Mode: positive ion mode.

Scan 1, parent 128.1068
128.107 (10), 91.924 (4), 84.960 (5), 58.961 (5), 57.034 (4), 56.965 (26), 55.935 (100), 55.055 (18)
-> Ion formula C7H14NO+; adduct and structure open. Some main peaks are unassigned, so the spectrum may be mixed. tR 0.8 min.

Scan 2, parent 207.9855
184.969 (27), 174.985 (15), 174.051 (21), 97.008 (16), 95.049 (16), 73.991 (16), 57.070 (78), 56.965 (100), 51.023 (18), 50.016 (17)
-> No confident formula. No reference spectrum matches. tR 0.9 min.

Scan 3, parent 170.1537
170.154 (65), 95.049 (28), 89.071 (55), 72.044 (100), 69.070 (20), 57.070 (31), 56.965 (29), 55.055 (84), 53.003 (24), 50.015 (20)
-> Assigned ions: 72.044 C3H6NO+, 69.070 C5H9+, 57.070 C4H9+, 55.055 C4H7+, 53.003 C3HO+. C10H20NO+; most likely C10H19NO as [M+H]+. No structure assigned. (p = 0.79). tR 1.0 min.

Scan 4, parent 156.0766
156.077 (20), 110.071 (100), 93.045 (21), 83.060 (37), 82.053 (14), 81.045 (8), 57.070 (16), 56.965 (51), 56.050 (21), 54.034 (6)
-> Losses from the precursor: CH2O2 to 110.071. [M+H]+ of C6H9N3O2, probably histidine, NC(Cc1c[nH]cn1)C(=O)O. (p = 0.90). tR 1.1 min.
Candidates for C6H9N3O2 [M+H]+, with the chance of each: histidine, NC(Cc1c[nH]cn1)C(=O)O: 90%; none of these: 10%

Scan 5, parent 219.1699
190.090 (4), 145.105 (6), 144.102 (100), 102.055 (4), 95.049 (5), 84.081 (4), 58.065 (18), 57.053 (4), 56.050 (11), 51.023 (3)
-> Fragment formulas: 144.102 C7H14NO2+, 102.055 C4H8NO2+, 95.049 C6H7O+, 84.081 C5H10N+, 58.065 C3H8N+, 56.050 C3H6N+. Ion formula probably C10H23N2O3+. (p = 0.81). tR 1.3 min.

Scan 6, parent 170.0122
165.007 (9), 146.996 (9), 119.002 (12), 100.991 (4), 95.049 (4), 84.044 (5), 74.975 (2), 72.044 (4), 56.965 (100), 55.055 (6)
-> Reads as calcium adduct ion (CaC5H8NO3+). (p = 0.65). tR 1.5 min.

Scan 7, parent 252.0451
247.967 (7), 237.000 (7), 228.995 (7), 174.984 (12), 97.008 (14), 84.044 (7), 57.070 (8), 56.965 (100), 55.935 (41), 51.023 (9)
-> Reads as inorganic or metal-containing ion. (p = 0.80). tR 1.5 min.

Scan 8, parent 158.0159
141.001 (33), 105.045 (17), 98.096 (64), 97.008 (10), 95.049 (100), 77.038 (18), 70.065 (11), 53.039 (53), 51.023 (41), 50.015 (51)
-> No confident formula. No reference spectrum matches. tR 1.7 min.

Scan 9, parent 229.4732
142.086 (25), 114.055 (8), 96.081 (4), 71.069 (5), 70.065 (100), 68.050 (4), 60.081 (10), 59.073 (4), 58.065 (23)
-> No confident formula. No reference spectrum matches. tR 1.7 min.

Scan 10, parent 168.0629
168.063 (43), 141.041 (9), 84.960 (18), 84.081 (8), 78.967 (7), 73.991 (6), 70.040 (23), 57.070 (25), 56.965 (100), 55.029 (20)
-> Low-mass fragments fit 84.081 C5H10N+, 57.070 C4H9+. No confident formula. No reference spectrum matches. tR 1.8 min.

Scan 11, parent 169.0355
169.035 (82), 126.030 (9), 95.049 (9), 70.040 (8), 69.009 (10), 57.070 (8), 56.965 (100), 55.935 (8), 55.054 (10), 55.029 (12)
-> Peaks explained: 69.009 C2HN2O+, 55.029 C2H3N2+. Ion formula C5H5N4O3+; adduct and structure open. tR 1.8 min.

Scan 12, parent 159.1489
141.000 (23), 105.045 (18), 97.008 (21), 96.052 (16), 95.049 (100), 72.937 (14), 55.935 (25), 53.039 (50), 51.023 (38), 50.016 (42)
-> Fragment formulas: 53.039 C4H5+, 51.023 C4H3+. Ion formula probably C8H19N2O+. Some main peaks are unassigned, so the spectrum may be mixed. tR 2.0 min.

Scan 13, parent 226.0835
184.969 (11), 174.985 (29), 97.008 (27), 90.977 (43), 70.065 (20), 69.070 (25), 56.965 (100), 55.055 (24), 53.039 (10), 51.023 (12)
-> Low-mass fragments fit 70.065 C4H8N+, 69.070 C5H9+, 55.055 C4H7+, 53.039 C4H5+, 51.023 C4H3+. Often a marker: 70.065 (proline immonium); isomers are possible. No confident formula. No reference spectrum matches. tR 2.1 min.

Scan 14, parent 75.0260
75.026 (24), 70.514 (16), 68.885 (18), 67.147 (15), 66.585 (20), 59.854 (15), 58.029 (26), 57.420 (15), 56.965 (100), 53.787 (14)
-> Ion formula probably C3H7S+. tR 2.2 min.

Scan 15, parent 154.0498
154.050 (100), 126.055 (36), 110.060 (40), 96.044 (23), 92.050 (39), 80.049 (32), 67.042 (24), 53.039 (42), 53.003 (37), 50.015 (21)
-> Losses from the precursor: CO to 126.055, CO2 to 110.060, C2H2O3 to 80.049. C7H8NO3+; most likely C7H7NO3 as [M+H]+. No structure assigned. Class: Pyridines and derivatives. (p = 0.77). tR 2.3 min.

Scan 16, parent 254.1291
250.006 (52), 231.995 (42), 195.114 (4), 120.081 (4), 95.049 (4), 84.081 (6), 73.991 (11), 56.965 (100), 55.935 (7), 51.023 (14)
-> Low-mass fragments fit 84.081 C5H10N+, 51.023 C4H3+. No confident formula. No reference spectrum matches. tR 2.6 min.

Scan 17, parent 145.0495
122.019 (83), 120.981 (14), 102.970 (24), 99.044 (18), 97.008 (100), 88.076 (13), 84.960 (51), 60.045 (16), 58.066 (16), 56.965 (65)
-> Losses from the precursor: CH2O2 to 99.044. Ion formula probably C6H9O4+. The call may need more than this one scan. Some main peaks are unassigned, so the spectrum may be mixed. tR 3.1 min.

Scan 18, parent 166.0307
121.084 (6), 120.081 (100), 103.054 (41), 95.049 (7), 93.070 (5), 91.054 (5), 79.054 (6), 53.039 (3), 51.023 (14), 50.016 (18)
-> Low-mass fragments fit 103.054 C8H7+, 91.054 C7H7+, 79.054 C6H7+, 51.023 C4H3+. No confident formula. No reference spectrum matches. tR 3.2 min.

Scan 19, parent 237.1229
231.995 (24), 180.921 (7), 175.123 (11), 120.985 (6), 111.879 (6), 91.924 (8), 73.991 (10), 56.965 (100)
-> Ion formula probably C12H17N2O3+. Another ion of the same compound would help confirm this. Some main peaks are unassigned, so the spectrum may be mixed. tR 4.1 min.

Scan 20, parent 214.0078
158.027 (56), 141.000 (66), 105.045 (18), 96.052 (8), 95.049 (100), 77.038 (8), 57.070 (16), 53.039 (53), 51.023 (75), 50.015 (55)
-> Candidate ion formulas, none certain: C9H9ClNOS+ (70% of fragment height); C8H9NO2PS+ (80% of fragment height). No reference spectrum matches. tR 4.8 min.

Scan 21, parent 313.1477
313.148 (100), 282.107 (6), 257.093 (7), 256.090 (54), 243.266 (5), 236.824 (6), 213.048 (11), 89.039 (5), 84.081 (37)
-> Losses from the precursor: CH5N to 282.107. Main product ions: 256.090 C14H14N3S+, 213.048 C12H9N2S+, 84.081 C5H10N+. Tentatively olanzapine, Cc1cc2c(s1)Nc1ccccc1N=C2N1CCN(C)CC1 (C17H20N4S, [M+H]+). Class: Benzodiazepines. (p = 0.70). tR 4.9 min.
Candidates for C17H20N4S [M+H]+, with the chance of each: olanzapine, Cc1cc2c(s1)Nc1ccccc1N=C2N1CCN(C)CC1: 70%; CN1CCN(C2=Nc3ccccc3N(C)c3cscc32)CC1: 10%; CC1=CC(N2CCN(C)CC2)=NC2=Cc3sccc3CC2=N1: 5%; none of these: 15%

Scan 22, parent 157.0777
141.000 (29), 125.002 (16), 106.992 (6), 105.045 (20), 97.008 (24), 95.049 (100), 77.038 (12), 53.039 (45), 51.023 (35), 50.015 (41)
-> Low-mass fragments fit 105.045 C6H5N2+, 77.038 C6H5+, 53.039 C4H5+, 51.023 C4H3+. No confident formula. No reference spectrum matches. tR 4.9 min.

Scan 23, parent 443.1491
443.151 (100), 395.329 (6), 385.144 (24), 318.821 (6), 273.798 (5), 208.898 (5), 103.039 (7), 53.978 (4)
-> Low-mass fragments fit 103.039 C4H7O3+. Candidate ion formulas, none certain: C27H23O6+ (39% of fragment height). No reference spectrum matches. tR 5.3 min.

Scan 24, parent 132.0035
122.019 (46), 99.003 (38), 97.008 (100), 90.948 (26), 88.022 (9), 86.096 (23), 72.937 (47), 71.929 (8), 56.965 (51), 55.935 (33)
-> No confident formula. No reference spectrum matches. tR 6.7 min.

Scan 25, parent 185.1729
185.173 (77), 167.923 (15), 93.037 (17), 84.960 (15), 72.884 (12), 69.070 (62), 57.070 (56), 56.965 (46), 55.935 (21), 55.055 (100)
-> Ion formula probably C11H22NO+. The selected precursor is its M+1 isotope peak. (p = 0.79). tR 6.7 min.

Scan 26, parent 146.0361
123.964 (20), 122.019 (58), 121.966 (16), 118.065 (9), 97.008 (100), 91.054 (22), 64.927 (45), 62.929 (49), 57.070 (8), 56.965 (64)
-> Low-mass fragments fit 57.070 C4H9+. No confident formula. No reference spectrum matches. tR 7.2 min.

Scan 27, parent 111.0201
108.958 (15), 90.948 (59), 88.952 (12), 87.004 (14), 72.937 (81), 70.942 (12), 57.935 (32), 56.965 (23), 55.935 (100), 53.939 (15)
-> Reads as inorganic or metal-containing ion. (p = 0.80). tR 7.9 min.

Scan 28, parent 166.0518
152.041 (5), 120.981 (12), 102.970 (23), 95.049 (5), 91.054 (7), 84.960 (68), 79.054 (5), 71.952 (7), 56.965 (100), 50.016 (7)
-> Reads as calcium adduct ion (CaC5H10N4+). (p = 0.59). tR 8.2 min.

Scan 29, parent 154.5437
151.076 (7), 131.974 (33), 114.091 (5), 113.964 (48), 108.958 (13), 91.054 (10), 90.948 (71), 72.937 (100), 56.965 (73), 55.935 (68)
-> Reads as inorganic or metal-containing ion. (p = 0.80). tR 8.3 min.

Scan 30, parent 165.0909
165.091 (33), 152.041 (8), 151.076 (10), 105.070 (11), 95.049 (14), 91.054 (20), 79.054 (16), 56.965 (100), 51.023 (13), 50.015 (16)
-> Losses from the precursor: C2H4O2 to 105.070. Fragments: 151.076 C9H11O2+, 105.070 C8H9+, 95.049 C6H7O+, 91.054 C7H7+, 79.054 C6H7+, 51.023 C4H3+. Ion formula C10H13O2+; adduct and structure open. tR 8.3 min.

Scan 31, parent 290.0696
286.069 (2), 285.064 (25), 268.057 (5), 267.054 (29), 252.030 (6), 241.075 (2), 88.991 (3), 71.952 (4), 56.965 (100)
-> Reads as calcium adduct ion (CaC13H16NO4+). (p = 0.63). tR 8.3 min.

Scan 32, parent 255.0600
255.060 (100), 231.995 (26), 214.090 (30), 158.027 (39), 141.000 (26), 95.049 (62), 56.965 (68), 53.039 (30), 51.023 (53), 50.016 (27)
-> Low-mass fragments fit 53.039 C4H5+, 51.023 C4H3+. No confident formula. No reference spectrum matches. tR 8.3 min.

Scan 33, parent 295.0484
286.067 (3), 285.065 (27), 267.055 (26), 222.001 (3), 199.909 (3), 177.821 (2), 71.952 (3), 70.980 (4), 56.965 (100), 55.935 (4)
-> Reads as calcium adduct ion (CaC12H15O6+). (p = 0.56). tR 8.3 min.

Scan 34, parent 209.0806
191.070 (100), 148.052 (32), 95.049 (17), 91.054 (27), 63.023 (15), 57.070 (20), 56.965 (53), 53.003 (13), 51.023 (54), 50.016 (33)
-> Losses from the precursor: H2O to 191.070, C6H10O4 to 63.023. Fragments: 191.070 C11H11O3+, 91.054 C7H7+, 51.023 C4H3+. [M+H]+ of C11H12O4; probably 3,4-Dimethoxycinnamic acid, COc1ccc(C=CC(=O)O)cc1OC or a near isomer. (p = 0.74). tR 8.8 min.
Candidates for C11H12O4 [M+H]+, with the chance of each: 3,4-Dimethoxycinnamic acid, COc1ccc(C=CC(=O)O)cc1OC: 36%; none of these: 64%

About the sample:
Species: Homo sapiens
Instrument: Q Exactive
Study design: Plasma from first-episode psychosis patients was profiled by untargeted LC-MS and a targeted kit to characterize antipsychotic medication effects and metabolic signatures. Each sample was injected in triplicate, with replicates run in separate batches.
Material: plasma
Clinical group: first episode psychosis
Project: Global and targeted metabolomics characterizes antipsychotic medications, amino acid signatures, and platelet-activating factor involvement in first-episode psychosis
